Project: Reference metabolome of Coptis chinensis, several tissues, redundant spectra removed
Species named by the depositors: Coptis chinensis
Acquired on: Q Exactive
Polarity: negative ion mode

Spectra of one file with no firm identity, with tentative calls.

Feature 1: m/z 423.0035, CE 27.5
strong (>30%): 312.999 328.023 343.046 [C17H11O8- (SO3 lost)]
medium (5-30%): 297.976 423.003 [C17H11O11S- precursor]
Call: Tentatively COc1cc2c(=O)oc3c(OC)c(OS(=O)(=O)O)cc4c(=O)oc(c1OC)c2c34 (C17H12O11S, [M-H]-).
Ranked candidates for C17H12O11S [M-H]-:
COc1cc2c(=O)oc3c(OC)c(OS(=O)(=O)O)cc4c(=O)oc(c1OC)c2c34 0.55
other 0.45

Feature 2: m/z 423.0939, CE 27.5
strong (>30%): 111.045 [C6H7O2-] 127.040 [C6H7O3-] 155.035 [C7H7O4-] 199.025 [C8H7O6-]
medium (5-30%): 81.034 [C5H5O-] 93.035 [C6H5O-] 137.024 [C7H5O3-] 161.061 [C10H9O2-]
weak (<5%): 59.014 [C2H3O2-] 83.050 [C5H7O-] 109.029 164.048 173.046 [C7H9O5-] 223.061
Call: Ion formula probably C19H19O11-.

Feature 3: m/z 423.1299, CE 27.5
strong (>30%): 119.050 [C8H7O-] 163.040 [C9H7O3-]
weak (<5%): 134.037 160.016 161.020 175.040 176.043 423.129 [C20H23O10- precursor]
Call: C20H23O10-; most likely C20H24O10 as [M-H]-. No structure assigned.

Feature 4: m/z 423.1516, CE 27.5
strong (>30%): 71.014 [C3H3O2-] 279.109 [C11H19O8- (C6H8O4 lost)]
medium (5-30%): 59.014 [C2H3O2-] 73.029 [C3H5O2-] 81.035 [C5H5O-] 85.029 [C4H5O2-] 89.024 [C3H5O3-] 99.045 [C5H7O2-] 101.024 [C4H5O3-] 113.024 [C5H5O3-] 161.045 [C6H9O5-]
weak (<5%): 99.009 119.035 129.143 159.030 163.952 363.166 372.967 400.151
Call: C17H27O12-; most likely C17H28O12 as [M-H]-. No structure assigned.

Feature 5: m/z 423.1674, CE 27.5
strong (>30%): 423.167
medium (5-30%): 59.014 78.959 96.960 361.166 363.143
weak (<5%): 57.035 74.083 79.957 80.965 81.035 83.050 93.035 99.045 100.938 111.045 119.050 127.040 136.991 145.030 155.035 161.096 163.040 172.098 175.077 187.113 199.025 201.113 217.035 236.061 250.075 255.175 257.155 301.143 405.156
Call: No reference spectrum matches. No formula scored well. Fragments with one fitting formula: 172.098 C8H14NO3-, 127.040 C6H7O3-, 111.045 C6H7O2-, 83.050 C5H7O-, 59.014 C2H3O2-, 57.035 C3H5O-.

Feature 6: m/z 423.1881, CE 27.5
strong (>30%): 78.959 125.097 [C8H13O-] 187.098 [C9H15O4-] 423.187 [C18H31O11- precursor]
medium (5-30%): 59.014 [C2H3O2-] 169.087 [C9H13O3-]
weak (<5%): 54.066 71.013 137.149 160.890 242.888
Call: A weak lead: MGMG 9:1;O2, C18H32O11, [M-H]-.

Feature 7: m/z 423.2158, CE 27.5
strong (>30%): 152.996 [C3H6O5P-] 423.215 [C19H36O8P- precursor]
medium (5-30%): 78.959 [O3P-]
weak (<5%): 96.969
Call: Probably PA 16:0, C19H37O8P, as [M-H]-.

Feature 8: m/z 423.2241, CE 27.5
strong (>30%): 101.024 [C4H5O3-] 423.224 [C19H35O10- precursor]
medium (5-30%): 59.014 [C2H3O2-] 71.014 [C3H3O2-] 73.029 [C3H5O2-] 83.014 [C4H3O2-] 85.029 [C4H5O2-] 89.024 [C3H5O3-] 99.009 [C4H3O3-] 113.024 [C5H5O3-] 161.046 [C6H9O5-] 291.181 [C14H27O6- (C5H8O4 lost)]
weak (<5%): 55.019 57.034 80.001 95.014 96.960 97.029 [C5H5O2-] 111.009 116.072 125.024 159.030 317.701 323.144 350.873
Call: [M-H]- of C19H36O10; a weak lead is CCCCCCCCOC1OC(COC2OCC(O)C(O)C2O)C(O)C(O)C1O or something close to it.
